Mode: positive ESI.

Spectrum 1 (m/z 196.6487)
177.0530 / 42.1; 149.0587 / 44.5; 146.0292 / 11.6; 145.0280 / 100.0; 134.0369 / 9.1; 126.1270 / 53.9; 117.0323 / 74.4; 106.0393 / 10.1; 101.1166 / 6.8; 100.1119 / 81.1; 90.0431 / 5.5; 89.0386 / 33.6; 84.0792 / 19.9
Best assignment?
Not annotated. It comes off at 72 s.

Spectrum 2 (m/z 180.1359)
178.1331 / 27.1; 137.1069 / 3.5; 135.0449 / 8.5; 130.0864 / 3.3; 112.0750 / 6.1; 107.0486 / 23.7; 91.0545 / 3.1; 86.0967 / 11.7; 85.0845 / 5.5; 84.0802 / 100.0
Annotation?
By mass alone: 86.0967 C5H12N+, 84.0802 C5H10N+. It comes off at 73 s.

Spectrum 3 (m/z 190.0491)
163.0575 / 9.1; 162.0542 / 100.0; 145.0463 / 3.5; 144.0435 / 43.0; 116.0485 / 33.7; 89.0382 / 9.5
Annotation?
Peaks explained: 162.0542 C9H8NO2+, 144.0435 C9H6NO+, 116.0485 C8H6N+, 89.0382 C7H5+. [M+H]+ of C10H7NO3, probably Kynurenic acid, O=C(O)c1cc(=O)c2ccccc2[nH]1. Class: Quinolines and derivatives. It comes off at 77 s.
Structure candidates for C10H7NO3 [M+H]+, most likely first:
- Kynurenic acid, O=C(O)c1cc(=O)c2ccccc2[nH]1 0.79
- 8-hydroxy-2-quinolinecarboxylic acid, O=C(O)c1ccc2cccc(O)c2n1 0.05
- other 0.16

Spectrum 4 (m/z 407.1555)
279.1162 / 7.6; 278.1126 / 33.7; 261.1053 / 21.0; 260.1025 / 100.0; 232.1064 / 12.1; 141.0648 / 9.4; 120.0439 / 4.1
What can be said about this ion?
Main product ions: 278.1126 C13H16N3O4+, 260.1025 C13H14N3O3+, 232.1064 C12H14N3O2+, 141.0648 C6H9N2O2+, 120.0439 C7H6NO+. Best ion formula, uncertain: C18H23N4O7+. Class: Carboxylic acids and derivatives. It comes off at 84 s.

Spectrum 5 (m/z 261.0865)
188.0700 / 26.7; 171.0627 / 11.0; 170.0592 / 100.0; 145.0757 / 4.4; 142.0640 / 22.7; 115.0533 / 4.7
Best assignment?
Fragment formulas: 188.0700 C11H10NO2+, 170.0592 C11H8NO+, 142.0640 C10H8N+. [M+H]+ of C13H12N2O4; best candidate, uncertain: O=C(O)C1Cc2c([nH]c3ccccc23)C(C(=O)O)N1. It comes off at 88 s.
Structure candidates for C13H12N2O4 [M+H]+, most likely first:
- O=C(O)C1Cc2c([nH]c3ccccc23)C(C(=O)O)N1 0.59
- other 0.41

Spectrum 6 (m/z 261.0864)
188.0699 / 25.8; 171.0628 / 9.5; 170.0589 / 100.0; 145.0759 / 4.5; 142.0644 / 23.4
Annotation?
Fragment formulas: 188.0699 C11H10NO2+, 170.0589 C11H8NO+, 142.0644 C10H8N+. [M+H]+ of C13H12N2O4; best candidate, uncertain: O=C(O)C1Cc2c([nH]c3ccccc23)C(C(=O)O)N1. It comes off at 89 s.
Structure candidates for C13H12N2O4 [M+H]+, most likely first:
- O=C(O)C1Cc2c([nH]c3ccccc23)C(C(=O)O)N1 0.59
- other 0.41

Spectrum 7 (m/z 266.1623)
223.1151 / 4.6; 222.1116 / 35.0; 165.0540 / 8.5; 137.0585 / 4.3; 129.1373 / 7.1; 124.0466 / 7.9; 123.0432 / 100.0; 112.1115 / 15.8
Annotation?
By mass alone: 129.1373 C7H17N2+, 112.1115 C7H14N+. It comes off at 94 s.

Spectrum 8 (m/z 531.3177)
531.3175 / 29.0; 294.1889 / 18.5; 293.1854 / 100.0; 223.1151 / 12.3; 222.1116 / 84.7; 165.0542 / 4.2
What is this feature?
Main product ions: 222.1116 C12H16NO3+, 165.0542 C9H9O3+. [M+H]+ of C28H42N4O6, probably Kukoamine A, O=C(CCc1ccc(O)c(O)c1)NCCCNCCCCNCCCNC(=O)CCc1ccc(O)c(O)c1. Class: Phenols. It comes off at 95 s.
Structure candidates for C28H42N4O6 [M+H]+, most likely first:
- Kukoamine A, O=C(CCc1ccc(O)c(O)c1)NCCCNCCCCNCCCNC(=O)CCc1ccc(O)c(O)c1 0.80
- Kukoamine B, NCCCN(CCCCNCCCNC(=O)CCc1ccc(O)c(O)c1)C(=O)CCc1ccc(O)c(O)c1 0.14
- other 0.06

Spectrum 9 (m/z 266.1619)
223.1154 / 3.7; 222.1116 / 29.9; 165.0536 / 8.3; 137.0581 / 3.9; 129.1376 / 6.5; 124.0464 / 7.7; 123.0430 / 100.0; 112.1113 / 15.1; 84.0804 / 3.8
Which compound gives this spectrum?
Candidate ion formulas, none certain: C12H20N5O2+ 0.10. By mass alone: 129.1376 C7H17N2+, 112.1113 C7H14N+. It comes off at 95 s.

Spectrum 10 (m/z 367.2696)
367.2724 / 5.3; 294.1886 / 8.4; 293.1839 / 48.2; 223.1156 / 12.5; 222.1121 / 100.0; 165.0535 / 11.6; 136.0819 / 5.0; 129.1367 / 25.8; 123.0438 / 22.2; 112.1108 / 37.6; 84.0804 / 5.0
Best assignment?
Main product ions: 293.1839 C16H25N2O3+, 222.1121 C12H16NO3+, 129.1367 C7H17N2+, 112.1108 C7H14N+. Tentatively NCCCNCCCCNCCCNC(=O)CCc1ccc(O)c(O)c1 or a related isomer (C19H34N4O3, [M+H]+). Class: Phenols. It comes off at 97 s.
Structure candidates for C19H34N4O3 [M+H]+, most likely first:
- NCCCNCCCCNCCCNC(=O)CCc1ccc(O)c(O)c1 0.45
- NCCCNCCCCN(CCCN)C(=O)CCc1ccc(O)c(O)c1 0.05
- other 0.50

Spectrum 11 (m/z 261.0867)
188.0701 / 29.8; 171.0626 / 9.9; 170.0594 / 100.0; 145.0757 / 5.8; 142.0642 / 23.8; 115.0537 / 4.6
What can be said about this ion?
Fragments: 188.0701 C11H10NO2+, 170.0594 C11H8NO+. [M+H]+ of C13H12N2O4; best candidate, uncertain: O=C(O)C1Cc2c([nH]c3ccccc23)C(C(=O)O)N1. It comes off at 107 s.
Structure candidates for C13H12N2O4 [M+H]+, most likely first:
- O=C(O)C1Cc2c([nH]c3ccccc23)C(C(=O)O)N1 0.59
- other 0.41

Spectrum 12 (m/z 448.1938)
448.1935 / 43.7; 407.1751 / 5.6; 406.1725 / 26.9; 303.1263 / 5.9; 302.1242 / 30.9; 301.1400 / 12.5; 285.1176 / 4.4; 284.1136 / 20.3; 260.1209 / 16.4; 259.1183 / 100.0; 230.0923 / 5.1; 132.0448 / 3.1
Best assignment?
Assigned ions: 406.1725 C18H24N5O6+, 302.1242 C14H16N5O3+. [M+H]+ of C19H25N7O6; best candidate, uncertain: NC1=NC2NCC(CNc3ccc(C(=O)NC(CCC(=O)O)C(=O)O)cc3)NC2C(=O)N1. Class: Carboxylic acids and derivatives. It comes off at 113 s.
Structure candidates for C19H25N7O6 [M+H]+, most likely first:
- NC1=NC2NCC(CNc3ccc(C(=O)NC(CCC(=O)O)C(=O)O)cc3)NC2C(=O)N1 0.59
- other 0.41

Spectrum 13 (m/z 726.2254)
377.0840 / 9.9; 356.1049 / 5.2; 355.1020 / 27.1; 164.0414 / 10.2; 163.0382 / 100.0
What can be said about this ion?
Tentatively Chlorogenic Acid, O=C(C=Cc1ccc(O)c(O)c1)OC1CC(O)(C(=O)O)CC(O)C1O or a related isomer (C16H18O9, [2M+NH4]+). Another ion of the same compound would help confirm this. It comes off at 122 s.

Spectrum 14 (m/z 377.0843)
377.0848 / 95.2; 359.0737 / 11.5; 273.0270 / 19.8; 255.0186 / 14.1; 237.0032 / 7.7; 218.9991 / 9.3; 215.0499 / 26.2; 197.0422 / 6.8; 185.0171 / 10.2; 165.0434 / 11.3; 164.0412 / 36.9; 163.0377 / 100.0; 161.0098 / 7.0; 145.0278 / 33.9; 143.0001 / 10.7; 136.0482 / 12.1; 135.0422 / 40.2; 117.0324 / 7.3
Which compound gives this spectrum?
Main product ions: 215.0499 C7H12NaO6+, 163.0377 C9H7O3+, 145.0278 C9H5O2+. [M+Na]+ of C16H18O9; best candidate, uncertain: Chlorogenic Acid, O=C(C=Cc1ccc(O)c(O)c1)OC1CC(O)(C(=O)O)CC(O)C1O. It comes off at 128 s.
Structure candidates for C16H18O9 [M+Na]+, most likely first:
- Chlorogenic Acid, O=C(C=Cc1ccc(O)c(O)c1)OC1CC(O)(C(=O)O)CC(O)C1O 0.55
- Cryptochlorogenic acid, O=C(C=Cc1ccc(O)c(O)c1)OC1C(O)CC(O)(C(=O)O)CC1O 0.13
- 1-Caffeoylquinic acid, O=C(C=Cc1ccc(O)c(O)c1)OC1(C(=O)O)CC(O)C(O)C(O)C1 0.05
- other 0.27

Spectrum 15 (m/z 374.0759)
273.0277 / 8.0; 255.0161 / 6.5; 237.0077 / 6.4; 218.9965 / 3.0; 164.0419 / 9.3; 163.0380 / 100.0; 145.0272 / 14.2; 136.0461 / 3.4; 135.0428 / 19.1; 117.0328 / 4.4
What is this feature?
Not annotated. It comes off at 131 s.

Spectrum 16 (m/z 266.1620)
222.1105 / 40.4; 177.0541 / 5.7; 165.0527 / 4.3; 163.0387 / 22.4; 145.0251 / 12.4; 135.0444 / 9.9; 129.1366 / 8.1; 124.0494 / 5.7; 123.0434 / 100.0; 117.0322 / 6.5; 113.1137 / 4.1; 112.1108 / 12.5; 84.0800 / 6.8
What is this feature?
By mass alone: 129.1366 C7H17N2+, 112.1108 C7H14N+, 84.0800 C5H10N+. It comes off at 135 s.

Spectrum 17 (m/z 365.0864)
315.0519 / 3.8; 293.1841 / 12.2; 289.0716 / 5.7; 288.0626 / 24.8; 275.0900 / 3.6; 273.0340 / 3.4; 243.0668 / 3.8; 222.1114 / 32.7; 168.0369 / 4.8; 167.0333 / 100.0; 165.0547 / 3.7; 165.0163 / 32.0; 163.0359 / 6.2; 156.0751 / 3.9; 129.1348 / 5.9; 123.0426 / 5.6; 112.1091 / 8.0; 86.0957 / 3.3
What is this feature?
Fragments: 167.0333 C8H7O4+, 165.0163 C8H5O4+, 123.0426 C7H7O2+. Best ion formula, uncertain: C17H17O9+. It comes off at 138 s.

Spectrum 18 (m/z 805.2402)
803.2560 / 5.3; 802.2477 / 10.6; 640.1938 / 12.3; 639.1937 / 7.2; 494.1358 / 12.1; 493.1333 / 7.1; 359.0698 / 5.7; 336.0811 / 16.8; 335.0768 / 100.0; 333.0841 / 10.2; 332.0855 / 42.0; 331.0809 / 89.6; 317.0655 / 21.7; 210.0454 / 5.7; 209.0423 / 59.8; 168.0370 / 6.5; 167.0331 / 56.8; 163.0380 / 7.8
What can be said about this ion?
Ion C34H45O22+, likely [M+H]+ of C34H44O22; structure open. This scan alone may not settle the call. It comes off at 139 s.

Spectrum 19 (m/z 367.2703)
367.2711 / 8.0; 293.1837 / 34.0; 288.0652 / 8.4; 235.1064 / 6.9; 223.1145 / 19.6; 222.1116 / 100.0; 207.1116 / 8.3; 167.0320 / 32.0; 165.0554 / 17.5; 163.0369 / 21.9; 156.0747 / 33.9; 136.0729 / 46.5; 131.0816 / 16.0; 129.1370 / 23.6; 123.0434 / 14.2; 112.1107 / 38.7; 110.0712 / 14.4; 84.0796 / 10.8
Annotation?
Main product ions: 293.1837 C16H25N2O3+, 222.1116 C12H16NO3+, 112.1107 C7H14N+. Tentatively NCCCNCCCCNCCCNC(=O)CCc1ccc(O)c(O)c1 or a related isomer (C19H34N4O3, [M+H]+). Class: Phenols. It comes off at 140 s.
Structure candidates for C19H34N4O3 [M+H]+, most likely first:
- NCCCNCCCCNCCCNC(=O)CCc1ccc(O)c(O)c1 0.47
- NCCCNCCCCN(CCCN)C(=O)CCc1ccc(O)c(O)c1 0.05
- other 0.48

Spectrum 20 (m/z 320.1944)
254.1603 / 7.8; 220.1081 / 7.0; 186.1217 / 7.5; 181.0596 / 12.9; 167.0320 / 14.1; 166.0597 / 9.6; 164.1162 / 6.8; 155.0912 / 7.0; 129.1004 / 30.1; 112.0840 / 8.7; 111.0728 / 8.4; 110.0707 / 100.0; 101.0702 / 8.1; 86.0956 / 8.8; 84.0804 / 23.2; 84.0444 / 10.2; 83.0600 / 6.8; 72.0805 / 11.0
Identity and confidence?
By mass alone: 101.0702 C4H9N2O+, 86.0956 C5H12N+, 84.0804 C5H10N+, 84.0444 C4H6NO+, 83.0600 C4H7N2+, 72.0805 C4H10N+. It comes off at 144 s.

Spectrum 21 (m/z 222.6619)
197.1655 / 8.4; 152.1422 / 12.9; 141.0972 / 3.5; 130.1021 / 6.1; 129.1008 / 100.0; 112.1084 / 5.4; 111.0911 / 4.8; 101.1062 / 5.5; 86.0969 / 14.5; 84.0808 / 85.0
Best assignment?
Unknown. It comes off at 152 s.

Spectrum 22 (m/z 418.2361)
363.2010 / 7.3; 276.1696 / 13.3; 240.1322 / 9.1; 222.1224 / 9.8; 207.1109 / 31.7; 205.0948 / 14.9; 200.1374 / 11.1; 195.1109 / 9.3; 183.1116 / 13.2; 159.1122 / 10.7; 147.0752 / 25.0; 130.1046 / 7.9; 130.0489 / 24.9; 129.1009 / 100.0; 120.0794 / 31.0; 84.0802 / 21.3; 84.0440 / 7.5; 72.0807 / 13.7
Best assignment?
By mass alone: 84.0802 C5H10N+, 84.0440 C4H6NO+, 72.0807 C4H10N+. It comes off at 159 s.

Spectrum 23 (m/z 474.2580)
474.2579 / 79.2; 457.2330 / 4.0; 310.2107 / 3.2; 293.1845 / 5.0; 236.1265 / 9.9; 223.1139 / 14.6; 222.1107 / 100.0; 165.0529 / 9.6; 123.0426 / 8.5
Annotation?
Fragments: 236.1265 C13H18NO3+, 222.1107 C12H16NO3+. [M+H]+ of C25H35N3O6, probably Di-dihydrocaffeoyl spermidine, O=C(CCc1ccc(O)c(O)c1)NCCCCNCCCNC(=O)CCc1ccc(O)c(O)c1. Class: Phenols. It comes off at 161 s.
Structure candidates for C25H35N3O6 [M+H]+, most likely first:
- Di-dihydrocaffeoyl spermidine, O=C(CCc1ccc(O)c(O)c1)NCCCCNCCCNC(=O)CCc1ccc(O)c(O)c1 0.80
- NCCCCN(CCCNC(=O)CCc1ccc(O)c(O)c1)C(=O)CCc1ccc(O)c(O)c1 0.06
- NCCCNCCCCN(C(=O)CCc1ccc(O)c(O)c1)C(=O)CCc1ccc(O)c(O)c1 0.03
- NCCCN(CCCCNC(=O)CCc1ccc(O)c(O)c1)C(=O)CCc1ccc(O)c(O)c1 0.03
- other 0.08

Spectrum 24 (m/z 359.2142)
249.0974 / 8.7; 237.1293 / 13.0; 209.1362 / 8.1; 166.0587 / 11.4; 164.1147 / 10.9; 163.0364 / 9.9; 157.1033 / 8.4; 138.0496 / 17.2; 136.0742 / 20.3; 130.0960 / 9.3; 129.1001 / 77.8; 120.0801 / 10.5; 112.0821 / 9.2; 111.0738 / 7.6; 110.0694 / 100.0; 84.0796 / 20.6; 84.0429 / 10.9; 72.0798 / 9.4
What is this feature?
Ion C17H31N2O6+, likely [M+H]+ of C17H30N2O6; structure open. This scan alone may not settle the call. It comes off at 167 s.

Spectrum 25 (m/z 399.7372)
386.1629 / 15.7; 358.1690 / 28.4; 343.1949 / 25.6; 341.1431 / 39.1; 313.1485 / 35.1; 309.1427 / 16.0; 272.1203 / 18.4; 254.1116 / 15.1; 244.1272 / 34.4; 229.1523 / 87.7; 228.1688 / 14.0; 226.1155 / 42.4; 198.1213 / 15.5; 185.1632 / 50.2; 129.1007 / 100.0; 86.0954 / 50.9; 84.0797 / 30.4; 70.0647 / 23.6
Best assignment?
By mass alone: 86.0954 C5H12N+, 84.0797 C5H10N+, 70.0647 C4H8N+. It comes off at 170 s.

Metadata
Species: Solanum tuberosum
Acquired on: maXis
Preparation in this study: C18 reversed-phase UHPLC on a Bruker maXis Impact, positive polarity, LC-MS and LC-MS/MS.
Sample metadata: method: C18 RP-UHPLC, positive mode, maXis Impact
Title: Food potato 2018
MassIVE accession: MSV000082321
